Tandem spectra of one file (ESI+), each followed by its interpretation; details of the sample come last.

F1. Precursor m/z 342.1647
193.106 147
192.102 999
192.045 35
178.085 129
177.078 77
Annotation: Formula candidates: C15H24N3O6+ (score 0.18, explains 69%). Retention time: 0.4 min.

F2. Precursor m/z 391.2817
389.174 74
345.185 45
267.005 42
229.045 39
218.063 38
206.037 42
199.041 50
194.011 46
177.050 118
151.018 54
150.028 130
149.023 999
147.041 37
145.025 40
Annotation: Ion C24H39O4+, likely [M+H]+ of C24H38O4; structure open. Likely class: Benzene and substituted derivatives. Confidence 0.71. Retention time: 2.2 min.
Annotated peaks: 149.023 C8H5O3+

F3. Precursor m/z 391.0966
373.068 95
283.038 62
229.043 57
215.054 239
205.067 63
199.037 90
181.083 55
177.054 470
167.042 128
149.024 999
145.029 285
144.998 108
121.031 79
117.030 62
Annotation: [M+Na]+ of C17H20O9; best candidate, uncertain: 3-O-Feruloylquinic acid, COc1cc(C=CC(=O)OC2CC(O)(C(=O)O)CC(O)C2O)ccc1O. Confidence 0.66. Retention time: 2.4 min.
Ranked candidates for C17H20O9 [M+Na]+: 3-O-Feruloylquinic acid, COc1cc(C=CC(=O)OC2CC(O)(C(=O)O)CC(O)C2O)ccc1O: 0.66 | 4-Feruloylquinic acid, COc1cc(C=CC(=O)OC2C(O)CC(O)(C(=O)O)CC2O)ccc1O: 0.12 | COc1ccc(C=CC(=O)OC2C(O)CC(O)(C(=O)O)CC2O)cc1O: 0.03 | not listed: 0.19
Annotated peaks: 117.030 C6H6NaO+ | 144.998 CH5O8+ | 145.029 C9H5O2+ | 149.024 C8H5O3+ | 177.054 C10H9O3+ | 181.083 C8H14NaO3+ | 199.037 C10H8NaO3+ loss of C7H12O6 | 205.067 C6H14NaO6+ loss of C11H6O3

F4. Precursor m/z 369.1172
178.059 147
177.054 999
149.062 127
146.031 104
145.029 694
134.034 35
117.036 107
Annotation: [M+H]+ of C17H20O9; best candidate, uncertain: 3-O-Feruloylquinic acid, COc1cc(C=CC(=O)OC2CC(O)(C(=O)O)CC(O)C2O)ccc1O. Another ion of the same compound would help confirm this. Confidence 0.65. Retention time: 2.4 min.
Annotated peaks: 145.029 C9H5O2+ | 177.054 C10H9O3+ loss of C7H12O6

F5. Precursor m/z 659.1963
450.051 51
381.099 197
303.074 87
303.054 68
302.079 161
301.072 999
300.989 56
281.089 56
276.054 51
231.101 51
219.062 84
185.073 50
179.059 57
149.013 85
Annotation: Formula candidates: C24H39N2O17S+ (score 0.12, explains 100%). Retention time: 2.6 min.

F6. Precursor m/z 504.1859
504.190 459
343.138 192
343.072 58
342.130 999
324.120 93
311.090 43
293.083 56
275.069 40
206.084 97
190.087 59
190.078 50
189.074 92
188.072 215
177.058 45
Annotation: Ion C25H30NO10+, likely [M+H]+ of C25H29NO10; structure open. Confidence 0.88. Retention time: 2.9 min.
Annotated peaks: 188.072 C11H10NO2+ | 190.087 C11H12NO2+ | 206.084 C11H12NO3+ | 293.083 C18H13O4+ | 311.090 C18H15O5+ loss of C7H15NO5 | 343.138 C16H23O8+ loss of C9H7NO2 | 504.190 C25H30NO10+ precursor

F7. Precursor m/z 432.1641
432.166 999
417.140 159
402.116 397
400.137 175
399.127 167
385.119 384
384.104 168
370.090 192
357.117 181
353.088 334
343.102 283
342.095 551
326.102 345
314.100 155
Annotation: Precursor loses CH4O to 400.137. Retention time: 2.9 min.

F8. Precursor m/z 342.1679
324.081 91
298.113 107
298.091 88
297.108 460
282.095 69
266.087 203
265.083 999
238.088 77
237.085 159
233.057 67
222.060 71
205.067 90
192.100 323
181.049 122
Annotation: Ion formula C20H24NO4+; adduct and structure open. Some main peaks are unassigned, so the spectrum may be mixed. Retention time: 2.9 min.

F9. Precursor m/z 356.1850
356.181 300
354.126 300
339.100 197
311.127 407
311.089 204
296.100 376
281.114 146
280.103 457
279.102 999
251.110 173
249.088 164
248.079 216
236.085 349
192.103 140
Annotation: Ion formula C21H26NO4+; adduct and structure open. Some main peaks are unassigned, so the spectrum may be mixed. Retention time: 3.1 min.

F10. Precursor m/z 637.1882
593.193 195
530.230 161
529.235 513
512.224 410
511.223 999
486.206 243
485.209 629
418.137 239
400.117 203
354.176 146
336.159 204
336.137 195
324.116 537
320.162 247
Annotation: Unassigned. Retention time: 3.2 min.

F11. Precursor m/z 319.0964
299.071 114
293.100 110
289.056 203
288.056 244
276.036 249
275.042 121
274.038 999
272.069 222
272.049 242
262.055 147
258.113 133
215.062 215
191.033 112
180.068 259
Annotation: Precursor loses CH5N to 288.056, C2H7N to 274.038. Retention time: 3.2 min.

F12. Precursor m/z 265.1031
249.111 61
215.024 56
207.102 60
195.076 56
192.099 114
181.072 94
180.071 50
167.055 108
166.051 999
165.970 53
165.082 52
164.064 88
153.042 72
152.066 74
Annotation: No annotation. Retention time: 3.2 min.

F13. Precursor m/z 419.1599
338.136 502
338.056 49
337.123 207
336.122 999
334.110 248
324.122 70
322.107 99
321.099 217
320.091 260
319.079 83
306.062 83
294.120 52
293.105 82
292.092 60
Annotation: Formula candidates: C21H24FN2O6+ (score 0.84, explains 94%). If right, neutral C21H23FN2O6, [M+H]+. Under C21H24FN2O6+: fragment formulas: 338.136 C20H20NO4+, 319.079 C20H12FO3+. Retention time: 3.3 min.

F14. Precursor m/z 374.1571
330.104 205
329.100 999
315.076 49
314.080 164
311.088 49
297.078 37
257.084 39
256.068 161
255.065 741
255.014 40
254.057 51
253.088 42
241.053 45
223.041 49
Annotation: Ion formula probably C20H24NO6+. Confidence 0.83. Retention time: 3.4 min.
Annotated peaks: 253.088 C16H13O3+ loss of C4H11NO3 | 255.065 C15H11O4+ loss of C5H13NO2 | 329.100 C18H17O6+ loss of C2H7N

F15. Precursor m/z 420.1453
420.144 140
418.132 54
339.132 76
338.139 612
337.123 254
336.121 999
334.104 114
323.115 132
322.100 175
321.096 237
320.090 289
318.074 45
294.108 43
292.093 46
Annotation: Formula candidates: C21H26NO6S+ (score 0.15, explains 95%). Retention time: 3.5 min.

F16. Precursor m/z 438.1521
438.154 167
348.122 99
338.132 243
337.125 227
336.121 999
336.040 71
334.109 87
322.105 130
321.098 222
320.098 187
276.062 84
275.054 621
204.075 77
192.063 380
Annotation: Formula candidates: C16H28N3O9S+ (score 0.20, explains 100%). Retention time: 3.5 min.

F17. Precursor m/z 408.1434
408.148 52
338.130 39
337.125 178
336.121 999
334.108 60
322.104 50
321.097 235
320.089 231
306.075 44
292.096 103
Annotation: Ion C23H22NO6+, likely [M]+ of C23H22NO6; structure open. Confidence 0.83. Retention time: 3.6 min.
Annotated peaks: 292.096 C18H14NO3+ loss of C5H8O3 | 306.075 C18H12NO4+ loss of C5H10O2 | 320.089 C19H14NO4+ loss of C4H8O2 | 334.108 C20H16NO4+ loss of C3H6O2 | 336.121 C20H18NO4+ loss of C3H4O2 | 408.148 C23H22NO6+ precursor

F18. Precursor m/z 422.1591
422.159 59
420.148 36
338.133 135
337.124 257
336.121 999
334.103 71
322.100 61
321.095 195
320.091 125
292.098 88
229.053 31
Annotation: Ion formula probably C24H24NO6+. Confidence 0.72. Retention time: 3.6 min.
Annotated peaks: 292.098 C18H14NO3+ loss of C6H10O3 | 320.091 C19H14NO4+ loss of C5H10O2 | 336.121 C20H18NO4+ loss of C4H6O2 | 422.159 C24H24NO6+ precursor

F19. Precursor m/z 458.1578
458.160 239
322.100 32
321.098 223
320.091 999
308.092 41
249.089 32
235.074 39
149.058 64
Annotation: Ion formula probably C27H24NO6+. Confidence 0.53. Retention time: 3.7 min.
Annotated peaks: 149.058 C9H9O2+ | 308.092 C18H14NO4+ loss of C9H10O2 | 320.091 C19H14NO4+ loss of C8H10O2 | 458.160 C27H24NO6+ precursor

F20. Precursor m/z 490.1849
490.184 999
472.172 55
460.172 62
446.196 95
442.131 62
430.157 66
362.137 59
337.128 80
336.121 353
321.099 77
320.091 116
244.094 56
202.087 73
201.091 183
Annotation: Precursor loses CO2 to 446.196. Retention time: 3.7 min.

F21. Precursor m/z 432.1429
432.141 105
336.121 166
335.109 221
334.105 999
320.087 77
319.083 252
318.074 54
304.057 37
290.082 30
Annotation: Ion C25H22NO6+, likely [M+H]+ of C25H21NO6; structure open. Confidence 0.72. Retention time: 3.8 min.
Ranked candidates for C25H21NO6 [M+H]+: COc1c(O)ccc2c1C(C1C=C(C)C(=O)O1)N(C)c1c-2ccc2cc3c(cc12)OCO3 (in silico): 0.07 | COc1ccc2c(c1OC)C(C1C=C(C)C(=O)O1)Nc1c-2ccc2cc3c(cc12)OCO3 (in silico): 0.07 | not listed: 0.86
Annotated peaks: 318.074 C19H12NO4+ loss of C6H10O2 | 334.105 C20H16NO4+ loss of C5H6O2 | 336.121 C20H18NO4+ loss of C5H4O2 | 432.141 C25H22NO6+ precursor

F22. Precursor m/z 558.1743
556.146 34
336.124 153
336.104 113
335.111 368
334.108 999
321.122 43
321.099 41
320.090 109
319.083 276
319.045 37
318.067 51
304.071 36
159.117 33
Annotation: Formula candidates: C31H28NO9+ (score 0.33, explains 91%). Retention time: 3.9 min.

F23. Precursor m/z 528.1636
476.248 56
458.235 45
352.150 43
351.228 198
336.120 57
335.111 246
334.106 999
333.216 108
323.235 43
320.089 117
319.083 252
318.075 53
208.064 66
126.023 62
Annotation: Ion C30H26NO8+, likely [M+H]+ of C30H25NO8; structure open. Likely class: Benzophenanthridine alkaloids. A better scan would help confirm this. Confidence 0.84. Retention time: 3.9 min.
Annotated peaks: 318.075 C19H12NO4+ | 319.083 C16H15O7+ | 334.106 C20H16NO4+ loss of C10H10O4

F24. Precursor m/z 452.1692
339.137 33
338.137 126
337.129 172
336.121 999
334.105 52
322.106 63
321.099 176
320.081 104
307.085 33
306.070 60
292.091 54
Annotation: Formula candidates: C25H26NO7+ (score 0.44, explains 91%); C17H30N3O9S+ (score 0.09, explains 94%). Retention time: 3.9 min.

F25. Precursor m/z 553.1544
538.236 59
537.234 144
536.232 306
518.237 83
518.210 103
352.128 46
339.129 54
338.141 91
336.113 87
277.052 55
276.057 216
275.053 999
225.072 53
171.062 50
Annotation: Ion formula probably C25H29O14+. Confidence 0.53. Retention time: 4.1 min.
Ranked candidates for C25H28O14 [M+H]+: COc1cc(O)c2c(=O)c3c(O)c(OC4OCC(O)C(O)C4OC4OC(C)C(O)C(O)C4O)ccc3oc2c1: 0.23 | COc1cc(O)c2c(=O)c3c(OC4OCC(O)C(O)C4OC4OC(C)C(O)C(O)C4O)ccc(O)c3oc2c1: 0.05 | not listed: 0.72
Annotated peaks: 275.053 C14H11O6+ | 277.052 C17H9O4+ | 339.129 C13H23O10+

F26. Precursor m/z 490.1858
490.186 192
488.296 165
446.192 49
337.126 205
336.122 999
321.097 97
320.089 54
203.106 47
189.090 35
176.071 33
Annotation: Formula candidates: C28H28NO7+ (score 0.15, explains 80%). Retention time: 4.7 min.

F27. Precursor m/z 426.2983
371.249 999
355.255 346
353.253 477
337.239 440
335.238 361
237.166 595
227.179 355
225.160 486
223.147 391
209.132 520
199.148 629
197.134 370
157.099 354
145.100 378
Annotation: Precursor loses C3H9NO2 to 335.238. Retention time: 4.9 min.

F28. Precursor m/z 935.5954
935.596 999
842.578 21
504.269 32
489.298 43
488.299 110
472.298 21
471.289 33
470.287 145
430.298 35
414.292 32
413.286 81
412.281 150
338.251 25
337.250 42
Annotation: [M+Na]+ of C52H84N2O11; best candidate, uncertain: CC(CCC(=O)NCC(=O)OC1CCC2(C)C(C1)CC(O)C1C2CC(O)C2(C)C(C(C)CCC(=O)NCC(=O)O)CCC12)C1CCC2C3C(O)CC4CC(O)CCC4(C)C3CC(O)C12C. Another ion of the same compound would help confirm this. Confidence 0.59. Retention time: 5.9 min.

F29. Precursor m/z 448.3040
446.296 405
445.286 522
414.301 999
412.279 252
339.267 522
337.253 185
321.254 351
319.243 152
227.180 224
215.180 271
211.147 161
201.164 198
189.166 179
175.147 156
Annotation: Ion formula C26H42NO5+; adduct and structure open. Retention time: 5.9 min.

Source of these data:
Source given for the study: animalia
MS platform: maXis
Preparation in this study: Bile extracts, positive mode LC-MS/MS on a Bruker maXis instrument.
Sample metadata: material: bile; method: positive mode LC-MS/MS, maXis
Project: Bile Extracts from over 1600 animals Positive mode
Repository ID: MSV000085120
